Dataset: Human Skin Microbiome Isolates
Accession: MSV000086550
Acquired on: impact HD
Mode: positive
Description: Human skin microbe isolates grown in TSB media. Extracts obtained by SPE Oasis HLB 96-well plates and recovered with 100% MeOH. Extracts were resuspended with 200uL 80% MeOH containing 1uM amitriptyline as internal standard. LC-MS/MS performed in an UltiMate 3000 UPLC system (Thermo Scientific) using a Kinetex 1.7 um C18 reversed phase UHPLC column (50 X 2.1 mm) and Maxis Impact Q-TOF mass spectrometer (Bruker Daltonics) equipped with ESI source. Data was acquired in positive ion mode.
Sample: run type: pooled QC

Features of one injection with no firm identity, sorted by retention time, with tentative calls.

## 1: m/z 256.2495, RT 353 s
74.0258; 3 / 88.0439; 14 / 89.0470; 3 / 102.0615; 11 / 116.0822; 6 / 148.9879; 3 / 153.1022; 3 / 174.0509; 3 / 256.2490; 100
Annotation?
No confident match or formula.

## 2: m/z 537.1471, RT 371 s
73.0127; 14 / 223.0466; 54 / 224.0475; 14 / 225.0261; 52 / 226.0270; 11 / 266.9841; 20 / 281.0377; 12 / 284.9966; 77 / 285.9968; 20 <C14H7ClN2OS+•> / 286.9948; 12 / 299.0498; 65 / 300.0493; 19 <C16H13ClN2S+•> / 301.0467; 9 / 303.0087; 11 / 355.0603; 100 / 356.0619; 40 / 357.0594; 21 <C19H16ClNO2S+•> / 371.0925; 14 <C16H15N6O3S+ (loss of C10H11Cl)>
What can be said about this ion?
Best ion formula, uncertain: C26H26ClN6O3S+. Another ion of the same compound would help confirm this. (p = 0.56)

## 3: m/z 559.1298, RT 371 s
223.0457; 7 / 224.0462; 3 / 225.0283; 6 / 226.0277; 3 / 227.0234; 4 / 284.9966; 4 / 285.9976; 3 <C9H4ClN6NaO2+•> / 286.9955; 5 / 287.9948; 1 / 299.0502; 6 / 300.0501; 4 / 301.0478; 8 / 302.0473; 2 / 355.0614; 4 / 356.0616; 4 <C18H15ClN3OS+> / 357.0589; 11 <C22H13O3S+> / 358.0590; 4 / 559.1295; 100 <C26H25ClN6NaO3S+ (precursor)>
Annotation?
Best ion formula, uncertain: C26H25ClN6NaO3S+. A better scan would help confirm this. (p = 0.69).
Structure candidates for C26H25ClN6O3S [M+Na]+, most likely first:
  0.08 N#CCCN(C1CCCC1)S(=O)(=O)c1ccc(Nc2ncc3c(n2)-c2ccc(Cl)cc2NC(=O)C3)cc1
  0.03 [C-]#[N+]CCN(C1CCCC1)S(=O)(=O)c1ccc(Nc2ncc3c(n2)-c2ccc(Cl)cc2NC(=O)C3)cc1
  0.89 not listed
